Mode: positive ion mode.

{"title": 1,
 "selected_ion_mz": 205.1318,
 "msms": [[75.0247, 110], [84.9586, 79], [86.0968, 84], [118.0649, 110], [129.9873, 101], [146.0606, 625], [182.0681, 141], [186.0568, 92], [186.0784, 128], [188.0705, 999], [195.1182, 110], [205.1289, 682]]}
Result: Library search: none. Formula: undetermined. Low-mass fragments fit 118.0649 C8H8N+, 86.0968 C5H12N+. Eluted at 188 s.

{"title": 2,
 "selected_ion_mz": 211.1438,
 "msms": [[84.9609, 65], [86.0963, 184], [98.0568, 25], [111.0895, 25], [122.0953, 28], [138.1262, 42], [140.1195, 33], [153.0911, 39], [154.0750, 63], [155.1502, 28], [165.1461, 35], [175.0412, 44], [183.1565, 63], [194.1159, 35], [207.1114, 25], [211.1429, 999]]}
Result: C11H19N2O2+; most likely C11H18N2O2 as [M+H]+. No structure assigned. Eluted at 176 s.

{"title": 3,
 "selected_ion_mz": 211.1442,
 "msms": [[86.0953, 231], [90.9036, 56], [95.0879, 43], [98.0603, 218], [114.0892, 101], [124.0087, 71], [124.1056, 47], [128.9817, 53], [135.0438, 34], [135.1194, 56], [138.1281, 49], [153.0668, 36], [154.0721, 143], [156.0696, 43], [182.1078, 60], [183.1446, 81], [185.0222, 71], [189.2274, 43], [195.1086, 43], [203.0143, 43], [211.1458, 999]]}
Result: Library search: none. Formula candidates: C11H19N2O2+ (score 0.13, explains 29%). Low-mass fragments fit 138.1281 C9H16N+, 98.0603 C5H8NO+, 86.0953 C5H12N+. Eluted at 191 s.

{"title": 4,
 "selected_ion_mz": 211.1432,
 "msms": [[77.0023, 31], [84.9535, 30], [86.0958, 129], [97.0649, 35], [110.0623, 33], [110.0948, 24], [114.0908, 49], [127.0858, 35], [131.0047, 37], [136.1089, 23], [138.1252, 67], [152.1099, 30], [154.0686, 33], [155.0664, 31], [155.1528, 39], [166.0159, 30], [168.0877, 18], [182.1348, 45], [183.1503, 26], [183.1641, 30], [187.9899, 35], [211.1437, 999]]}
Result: [M+H]+ of C11H18N2O2; a weak lead is Cyclo(proline-leucine), CC(C)CC1NC(=O)C2CCCN2C1=O or something close to it. Eluted at 189 s.

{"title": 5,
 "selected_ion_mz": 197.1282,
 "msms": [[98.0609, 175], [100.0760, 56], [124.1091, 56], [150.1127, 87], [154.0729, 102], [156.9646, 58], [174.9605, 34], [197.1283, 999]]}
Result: C10H17N2O2+; most likely C10H16N2O2 as [M+H]+. No structure assigned. Eluted at 185 s.
Possible structures for C10H16N2O2 [M+H]+ (probability): CCCC1NC(=O)C2CCCN2C1=O, p=16%; Akodionine, CC(C)C1NC(=O)N2C(=O)CCCC12, p=6%; not listed, p=78%
Peaks: 98.0609: C5H8NO+ (loss of C5H9NO); 100.0760: C5H10NO+ (loss of C5H7NO); 154.0729: C7H10N2O2+•; 197.1283: C10H17N2O2+ precursor

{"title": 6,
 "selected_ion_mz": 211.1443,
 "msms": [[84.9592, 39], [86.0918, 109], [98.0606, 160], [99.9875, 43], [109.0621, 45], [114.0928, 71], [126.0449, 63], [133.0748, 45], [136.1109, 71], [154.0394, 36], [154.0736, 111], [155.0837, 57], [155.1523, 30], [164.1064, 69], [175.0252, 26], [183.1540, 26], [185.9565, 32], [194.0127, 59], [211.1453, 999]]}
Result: [M+H]+ of C11H18N2O2; a weak lead is Cyclo(proline-leucine), CC(C)CC1NC(=O)C2CCCN2C1=O or something close to it. Eluted at 187 s.

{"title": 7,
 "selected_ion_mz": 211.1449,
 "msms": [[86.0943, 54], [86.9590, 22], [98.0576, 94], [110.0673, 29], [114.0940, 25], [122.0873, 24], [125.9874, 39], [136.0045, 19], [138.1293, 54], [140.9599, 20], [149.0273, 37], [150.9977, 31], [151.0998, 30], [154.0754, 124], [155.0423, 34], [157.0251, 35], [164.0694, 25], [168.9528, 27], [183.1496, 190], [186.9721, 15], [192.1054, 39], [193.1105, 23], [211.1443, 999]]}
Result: [M+H]+ of C11H18N2O2; a weak lead is Cyclo(proline-leucine), CC(C)CC1NC(=O)C2CCCN2C1=O or something close to it. Eluted at 194 s.

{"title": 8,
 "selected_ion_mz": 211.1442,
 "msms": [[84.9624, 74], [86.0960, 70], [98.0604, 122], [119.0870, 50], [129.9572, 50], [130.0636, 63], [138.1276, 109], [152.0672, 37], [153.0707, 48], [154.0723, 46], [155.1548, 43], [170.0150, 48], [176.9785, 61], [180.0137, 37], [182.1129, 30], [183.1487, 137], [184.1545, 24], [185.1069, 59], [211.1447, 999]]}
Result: [M+H]+ of C11H18N2O2; a weak lead is Cyclo(proline-leucine), CC(C)CC1NC(=O)C2CCCN2C1=O or something close to it. Eluted at 188 s.
Possible structures for C11H18N2O2 [M+H]+ (probability): Cyclo(proline-leucine), CC(C)CC1NC(=O)C2CCCN2C1=O, p=44%; CCCCC1NC(=O)C2CCCN2C1=O, p=6%; not listed, p=50%
Peaks: 86.0960: C5H12N+; 98.0604: C5H8NO+; 130.0636: C9H8N+ (loss of C2H11NO2); 138.1276: C9H16N+ (loss of C2H3NO2); 154.0723: C7H10N2O2+•; 155.1548: C9H19N2+ (loss of C2O2); 183.1487: C10H19N2O+ (loss of CO); 211.1447: C11H19N2O2+ precursor

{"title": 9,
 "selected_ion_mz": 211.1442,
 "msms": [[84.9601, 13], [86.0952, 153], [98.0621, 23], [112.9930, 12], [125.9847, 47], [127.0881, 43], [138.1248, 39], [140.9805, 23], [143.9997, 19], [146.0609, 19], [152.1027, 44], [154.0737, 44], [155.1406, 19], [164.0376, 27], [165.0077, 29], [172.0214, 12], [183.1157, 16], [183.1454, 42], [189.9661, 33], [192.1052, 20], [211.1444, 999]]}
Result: C11H19N2O2+; most likely C11H18N2O2 as [M+H]+. No structure assigned. Eluted at 190 s.

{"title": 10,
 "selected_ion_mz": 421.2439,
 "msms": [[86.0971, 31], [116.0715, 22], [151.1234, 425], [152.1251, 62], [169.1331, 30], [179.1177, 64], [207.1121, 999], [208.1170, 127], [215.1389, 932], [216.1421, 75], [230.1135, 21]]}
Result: C21H33N4O5+; most likely C21H32N4O5 as [M+H]+. No structure assigned. Likely class: Carboxylic acids and derivatives. Eluted at 175 s.
Peaks: 151.1234: C9H15N2+; 179.1177: C10H15N2O+; 207.1121: C11H15N2O2+; 215.1389: C10H19N2O3+

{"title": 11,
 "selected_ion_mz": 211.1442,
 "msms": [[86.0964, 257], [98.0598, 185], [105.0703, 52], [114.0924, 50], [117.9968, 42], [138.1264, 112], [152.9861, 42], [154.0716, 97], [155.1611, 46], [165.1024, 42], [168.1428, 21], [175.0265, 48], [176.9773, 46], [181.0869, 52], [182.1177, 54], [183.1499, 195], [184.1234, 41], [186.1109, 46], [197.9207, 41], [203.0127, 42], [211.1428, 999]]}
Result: [M+H]+ of C11H18N2O2; a weak lead is Cyclo(proline-leucine), CC(C)CC1NC(=O)C2CCCN2C1=O or something close to it. Likely class: Carboxylic acids and derivatives. Eluted at 188 s.
Possible structures for C11H18N2O2 [M+H]+ (probability): Cyclo(proline-leucine), CC(C)CC1NC(=O)C2CCCN2C1=O, p=44%; not listed, p=56%
Peaks: 86.0964: C5H12N+; 98.0598: C5H8NO+; 105.0703: C8H9+; 138.1264: C9H16N+ (loss of C2H3NO2); 165.1024: C9H13N2O+ (loss of C2H6O); 182.1177: C10H16NO2+ (loss of CH3N); 183.1499: C10H19N2O+ (loss of CO); 211.1428: C11H19N2O2+ precursor

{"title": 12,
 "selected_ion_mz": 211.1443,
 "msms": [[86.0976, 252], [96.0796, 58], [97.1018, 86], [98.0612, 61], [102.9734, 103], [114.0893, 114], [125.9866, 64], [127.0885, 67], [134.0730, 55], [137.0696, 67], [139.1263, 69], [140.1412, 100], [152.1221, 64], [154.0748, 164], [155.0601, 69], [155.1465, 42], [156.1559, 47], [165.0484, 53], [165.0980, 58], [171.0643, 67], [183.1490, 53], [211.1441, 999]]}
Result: The ion is C11H19N2O2+. A better scan would help confirm this. Eluted at 175 s.

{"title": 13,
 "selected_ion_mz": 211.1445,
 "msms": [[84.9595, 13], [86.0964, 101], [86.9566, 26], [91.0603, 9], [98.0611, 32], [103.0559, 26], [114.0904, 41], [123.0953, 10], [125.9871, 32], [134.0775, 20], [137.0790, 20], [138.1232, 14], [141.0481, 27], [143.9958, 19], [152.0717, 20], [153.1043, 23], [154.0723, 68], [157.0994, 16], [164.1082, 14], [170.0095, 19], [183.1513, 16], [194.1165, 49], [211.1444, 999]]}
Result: [M+H]+ of C11H18N2O2; a weak lead is Cyclo(proline-leucine), CC(C)CC1NC(=O)C2CCCN2C1=O or something close to it. Eluted at 193 s.

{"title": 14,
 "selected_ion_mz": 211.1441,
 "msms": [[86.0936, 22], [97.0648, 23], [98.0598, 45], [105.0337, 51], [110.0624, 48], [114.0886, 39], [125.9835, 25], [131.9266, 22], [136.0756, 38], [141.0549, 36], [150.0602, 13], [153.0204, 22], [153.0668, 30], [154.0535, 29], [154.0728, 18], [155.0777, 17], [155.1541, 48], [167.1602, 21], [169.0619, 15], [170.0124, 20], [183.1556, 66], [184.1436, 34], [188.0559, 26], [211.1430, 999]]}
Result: Ion formula probably C11H19N2O2+. Eluted at 184 s.

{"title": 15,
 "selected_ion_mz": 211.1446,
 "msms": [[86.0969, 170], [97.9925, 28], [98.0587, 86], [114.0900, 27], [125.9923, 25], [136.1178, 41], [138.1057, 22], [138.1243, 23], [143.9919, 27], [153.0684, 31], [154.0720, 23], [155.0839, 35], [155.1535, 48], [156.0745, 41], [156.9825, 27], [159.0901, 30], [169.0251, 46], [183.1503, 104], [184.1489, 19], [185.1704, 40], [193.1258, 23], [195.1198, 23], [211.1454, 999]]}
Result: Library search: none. Formula: undetermined. Precursor loses CO to 183.1503. Low-mass fragments fit 155.1535 C9H19N2+, 86.0969 C5H12N+. Eluted at 192 s.

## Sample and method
Study organism: Homo sapiens
Instrument: maXis
This injection: extract: SPE, 100% methanol elution; medium: tryptic soy broth; material: culture supernatant; setting: aerobic; strain: Staphylococcus lugdunensis M23590; method: C18 reverse phase, positive ESI, maXis Impact HD
Dataset: HMP cultures full set
